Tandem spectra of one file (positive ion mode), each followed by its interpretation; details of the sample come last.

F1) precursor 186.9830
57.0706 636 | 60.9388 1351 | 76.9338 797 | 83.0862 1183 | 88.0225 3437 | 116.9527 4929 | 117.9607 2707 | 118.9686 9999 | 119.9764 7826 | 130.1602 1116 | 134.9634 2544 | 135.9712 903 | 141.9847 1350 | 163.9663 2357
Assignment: Likely inorganic or metal-containing ion. Estimated probability 0.80. RT 7.5 min.

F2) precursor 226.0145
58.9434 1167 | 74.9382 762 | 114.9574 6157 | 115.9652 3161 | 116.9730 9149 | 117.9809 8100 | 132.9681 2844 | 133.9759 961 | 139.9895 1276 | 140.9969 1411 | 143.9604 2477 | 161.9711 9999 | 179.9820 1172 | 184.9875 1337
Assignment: Likely inorganic or metal-containing ion. Estimated probability 0.80. RT 7.5 min.

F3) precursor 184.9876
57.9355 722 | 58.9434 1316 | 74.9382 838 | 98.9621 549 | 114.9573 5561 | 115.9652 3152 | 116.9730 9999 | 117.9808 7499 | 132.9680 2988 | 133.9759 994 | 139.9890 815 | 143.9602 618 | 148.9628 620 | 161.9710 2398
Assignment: Likely inorganic or metal-containing ion. Estimated probability 0.80. RT 7.5 min.

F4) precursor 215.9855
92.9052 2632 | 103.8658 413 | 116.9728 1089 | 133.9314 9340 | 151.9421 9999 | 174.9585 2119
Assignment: Likely inorganic or metal-containing ion. Estimated probability 0.80. RT 7.5 min.

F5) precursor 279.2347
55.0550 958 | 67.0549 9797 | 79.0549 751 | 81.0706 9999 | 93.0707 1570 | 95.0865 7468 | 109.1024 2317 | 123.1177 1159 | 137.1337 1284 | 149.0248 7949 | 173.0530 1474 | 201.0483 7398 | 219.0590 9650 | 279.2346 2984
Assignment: The ion is C18H31O2+. A better scan would help confirm this. Estimated probability 0.96. RT 7.5 min.
Fragment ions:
- 55.0550 C4H7+
- 67.0549 C5H7+
- 79.0549 C6H7+
- 81.0706 C6H9+
- 93.0707 C7H9+
- 95.0865 C7H11+
- 109.1024 C8H13+
- 123.1177 C9H15+
- 137.1337 C10H17+
- 279.2346 precursor

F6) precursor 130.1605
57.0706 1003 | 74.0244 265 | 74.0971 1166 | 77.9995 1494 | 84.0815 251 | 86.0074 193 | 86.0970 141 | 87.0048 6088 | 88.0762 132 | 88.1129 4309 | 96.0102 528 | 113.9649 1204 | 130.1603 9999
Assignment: The ion is C8H20N+. A better scan would help confirm this. RT 7.5 min.

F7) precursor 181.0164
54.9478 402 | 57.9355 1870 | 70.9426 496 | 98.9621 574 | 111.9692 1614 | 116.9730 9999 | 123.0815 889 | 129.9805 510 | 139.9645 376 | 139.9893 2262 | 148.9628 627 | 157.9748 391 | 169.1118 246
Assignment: Likely inorganic or metal-containing ion. Estimated probability 0.80. RT 7.5 min.

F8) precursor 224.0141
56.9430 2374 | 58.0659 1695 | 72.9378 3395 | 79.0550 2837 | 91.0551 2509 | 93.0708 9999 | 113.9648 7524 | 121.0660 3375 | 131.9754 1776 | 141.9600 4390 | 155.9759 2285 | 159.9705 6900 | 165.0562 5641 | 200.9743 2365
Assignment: Likely inorganic or metal-containing ion. Estimated probability 0.80. RT 7.5 min.

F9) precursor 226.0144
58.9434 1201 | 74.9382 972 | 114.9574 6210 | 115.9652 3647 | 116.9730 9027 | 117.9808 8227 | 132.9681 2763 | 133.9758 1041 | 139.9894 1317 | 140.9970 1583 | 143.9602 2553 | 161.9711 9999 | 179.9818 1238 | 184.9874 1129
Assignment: Likely inorganic or metal-containing ion. Estimated probability 0.80. RT 7.5 min.

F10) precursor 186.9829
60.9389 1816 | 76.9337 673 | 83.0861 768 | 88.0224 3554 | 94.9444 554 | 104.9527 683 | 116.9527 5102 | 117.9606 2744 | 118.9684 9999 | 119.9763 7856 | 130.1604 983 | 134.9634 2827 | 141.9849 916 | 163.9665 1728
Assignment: Likely inorganic or metal-containing ion. Estimated probability 0.80. RT 7.5 min.

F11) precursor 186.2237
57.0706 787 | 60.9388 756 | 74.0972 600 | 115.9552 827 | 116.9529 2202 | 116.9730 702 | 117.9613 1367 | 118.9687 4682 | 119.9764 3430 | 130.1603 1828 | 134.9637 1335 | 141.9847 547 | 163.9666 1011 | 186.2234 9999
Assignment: The ion is C12H28N+. A better scan would help confirm this. Some main peaks are unassigned, so the spectrum may be mixed. RT 7.5 min.

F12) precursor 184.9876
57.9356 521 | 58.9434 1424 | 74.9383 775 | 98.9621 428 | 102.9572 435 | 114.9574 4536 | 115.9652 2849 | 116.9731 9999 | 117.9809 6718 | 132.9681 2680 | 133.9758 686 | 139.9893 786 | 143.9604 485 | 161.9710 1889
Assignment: Likely inorganic or metal-containing ion. Estimated probability 0.80. RT 7.5 min.

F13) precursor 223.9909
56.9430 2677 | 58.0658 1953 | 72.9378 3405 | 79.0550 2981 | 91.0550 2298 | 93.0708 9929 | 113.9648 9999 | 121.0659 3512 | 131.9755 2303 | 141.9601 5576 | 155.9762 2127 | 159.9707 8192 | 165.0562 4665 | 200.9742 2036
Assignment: Likely inorganic or metal-containing ion. Estimated probability 0.80. RT 7.6 min.

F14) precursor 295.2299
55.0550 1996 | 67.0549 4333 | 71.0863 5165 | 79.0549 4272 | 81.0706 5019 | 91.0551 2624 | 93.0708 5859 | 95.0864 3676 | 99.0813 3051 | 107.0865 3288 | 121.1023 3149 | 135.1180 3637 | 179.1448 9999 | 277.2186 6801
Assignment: Tentatively the lipid FA 18:3;O (C18H30O3, [M+H]+). Estimated probability 0.53. RT 7.6 min.
Fragment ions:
- 55.0550 C4H7+
- 67.0549 C5H7+
- 71.0863 C5H11+
- 79.0549 C6H7+
- 81.0706 C6H9+
- 91.0551 C7H7+
- 93.0708 C7H9+
- 95.0864 C7H11+
- 99.0813 C6H11O+
- 107.0865 C8H11+
- 121.1023 C9H13+
- 135.1180 C10H15+
- 179.1448 C12H19O+
- 277.2186 C18H29O2+ loss of H2O

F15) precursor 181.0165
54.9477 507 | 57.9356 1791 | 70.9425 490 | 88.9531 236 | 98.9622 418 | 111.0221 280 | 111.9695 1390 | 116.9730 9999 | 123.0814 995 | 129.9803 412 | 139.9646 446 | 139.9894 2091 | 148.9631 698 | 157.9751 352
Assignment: Likely inorganic or metal-containing ion. Estimated probability 0.80. RT 7.6 min.

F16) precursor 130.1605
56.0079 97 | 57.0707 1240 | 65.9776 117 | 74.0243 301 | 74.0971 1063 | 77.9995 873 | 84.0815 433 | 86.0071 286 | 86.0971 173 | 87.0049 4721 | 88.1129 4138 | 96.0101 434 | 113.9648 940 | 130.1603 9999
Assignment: The ion is C8H20N+. A better scan would help confirm this. RT 7.6 min.

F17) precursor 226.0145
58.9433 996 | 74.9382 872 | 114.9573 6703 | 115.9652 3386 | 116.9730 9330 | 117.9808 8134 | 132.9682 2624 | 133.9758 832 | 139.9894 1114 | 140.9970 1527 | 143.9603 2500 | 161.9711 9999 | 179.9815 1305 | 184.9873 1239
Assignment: Likely inorganic or metal-containing ion. Estimated probability 0.80. RT 7.6 min.

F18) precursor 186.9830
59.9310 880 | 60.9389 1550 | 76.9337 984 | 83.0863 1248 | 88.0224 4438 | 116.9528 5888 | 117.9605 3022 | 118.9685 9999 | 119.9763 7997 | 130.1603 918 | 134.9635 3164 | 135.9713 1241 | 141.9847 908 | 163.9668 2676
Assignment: Likely inorganic or metal-containing ion. Estimated probability 0.80. RT 7.6 min.

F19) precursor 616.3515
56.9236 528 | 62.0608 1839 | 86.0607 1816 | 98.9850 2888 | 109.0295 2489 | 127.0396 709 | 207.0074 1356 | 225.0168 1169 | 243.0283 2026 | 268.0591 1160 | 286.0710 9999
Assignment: Best ion formula, uncertain: C27H55NO12P+. Estimated probability 0.81. RT 7.6 min.
Fragment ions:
- 62.0608 C2H8NO+
- 86.0607 C4H8NO+
- 98.9850 H4O4P+
- 109.0295 C6H5O2+
- 127.0396 C6H7O3+

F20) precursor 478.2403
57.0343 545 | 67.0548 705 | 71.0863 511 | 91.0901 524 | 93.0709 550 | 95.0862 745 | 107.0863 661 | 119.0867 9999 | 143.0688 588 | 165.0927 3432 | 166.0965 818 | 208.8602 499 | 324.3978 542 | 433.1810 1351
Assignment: Precursor loses C2H7N to 433.1810. Low-mass fragments fit 93.0709 C7H9+, 71.0863 C5H11+, 57.0343 C3H5O+. RT 7.6 min.

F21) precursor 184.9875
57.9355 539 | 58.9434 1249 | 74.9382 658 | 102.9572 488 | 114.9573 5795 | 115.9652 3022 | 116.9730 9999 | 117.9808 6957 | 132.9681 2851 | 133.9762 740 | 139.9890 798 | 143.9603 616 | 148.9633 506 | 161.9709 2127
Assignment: Likely inorganic or metal-containing ion. Estimated probability 0.80. RT 7.6 min.

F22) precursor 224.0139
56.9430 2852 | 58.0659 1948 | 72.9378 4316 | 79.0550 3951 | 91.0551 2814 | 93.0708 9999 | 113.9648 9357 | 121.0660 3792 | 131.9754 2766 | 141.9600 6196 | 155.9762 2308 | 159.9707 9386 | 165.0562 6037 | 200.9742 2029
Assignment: Likely inorganic or metal-containing ion. Estimated probability 0.80. RT 7.6 min.

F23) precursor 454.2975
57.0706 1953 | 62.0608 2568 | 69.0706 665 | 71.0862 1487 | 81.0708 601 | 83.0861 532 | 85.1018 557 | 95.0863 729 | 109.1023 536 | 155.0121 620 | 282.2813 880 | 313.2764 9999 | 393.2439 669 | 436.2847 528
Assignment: Probably LPE 16:0, C21H44NO7P, as [M+H]+. A better scan would help confirm this. Estimated probability 0.87. RT 7.6 min.
Fragment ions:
- 57.0706 C4H9+
- 62.0608 C2H8NO+
- 69.0706 C5H9+
- 71.0862 C5H11+
- 81.0708 C6H9+
- 83.0861 C6H11+
- 85.1018 C6H13+
- 95.0863 C7H11+
- 109.1023 C8H13+
- 282.2813 C18H36NO+
- 313.2764 C19H37O3+
- 393.2439 C19H38O6P+ loss of C2H7NO
- 436.2847 C21H43NO6P+ loss of H2O

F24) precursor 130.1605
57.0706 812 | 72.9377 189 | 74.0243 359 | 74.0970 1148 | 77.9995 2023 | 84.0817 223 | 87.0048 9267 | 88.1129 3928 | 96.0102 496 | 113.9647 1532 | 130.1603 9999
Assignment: The ion is C8H20N+. A better scan would help confirm this. RT 7.6 min.

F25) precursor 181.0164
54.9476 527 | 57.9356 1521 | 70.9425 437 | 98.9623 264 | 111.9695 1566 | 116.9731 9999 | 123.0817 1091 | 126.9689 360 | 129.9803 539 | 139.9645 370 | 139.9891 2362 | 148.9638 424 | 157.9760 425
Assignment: Likely inorganic or metal-containing ion. Estimated probability 0.80. RT 7.6 min.

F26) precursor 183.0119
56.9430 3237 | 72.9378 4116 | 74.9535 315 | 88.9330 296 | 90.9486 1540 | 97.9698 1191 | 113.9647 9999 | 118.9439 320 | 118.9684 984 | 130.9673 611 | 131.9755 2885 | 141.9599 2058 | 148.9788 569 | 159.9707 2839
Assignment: Likely inorganic or metal-containing ion. Estimated probability 0.80. RT 7.6 min.

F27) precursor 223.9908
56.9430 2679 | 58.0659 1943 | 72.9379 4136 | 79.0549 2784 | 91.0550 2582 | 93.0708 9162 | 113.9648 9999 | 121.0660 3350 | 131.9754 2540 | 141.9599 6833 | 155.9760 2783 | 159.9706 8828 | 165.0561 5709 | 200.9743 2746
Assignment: Likely inorganic or metal-containing ion. Estimated probability 0.80. RT 7.6 min.

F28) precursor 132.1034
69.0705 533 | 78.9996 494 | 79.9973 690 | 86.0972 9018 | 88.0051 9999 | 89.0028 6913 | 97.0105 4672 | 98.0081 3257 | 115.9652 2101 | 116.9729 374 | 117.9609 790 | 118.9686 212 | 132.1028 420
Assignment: The ion is C6H14NO2+. A better scan would help confirm this. Some main peaks are unassigned, so the spectrum may be mixed. RT 7.7 min.

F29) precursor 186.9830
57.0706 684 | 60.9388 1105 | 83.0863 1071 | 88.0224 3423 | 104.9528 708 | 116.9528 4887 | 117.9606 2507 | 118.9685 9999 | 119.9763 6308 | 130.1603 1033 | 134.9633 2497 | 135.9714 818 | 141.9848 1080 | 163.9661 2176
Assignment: Likely inorganic or metal-containing ion. Estimated probability 0.80. RT 7.7 min.

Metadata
Organism or sample type: Mus musculus
Mass spectrometer: Q Exactive
Study: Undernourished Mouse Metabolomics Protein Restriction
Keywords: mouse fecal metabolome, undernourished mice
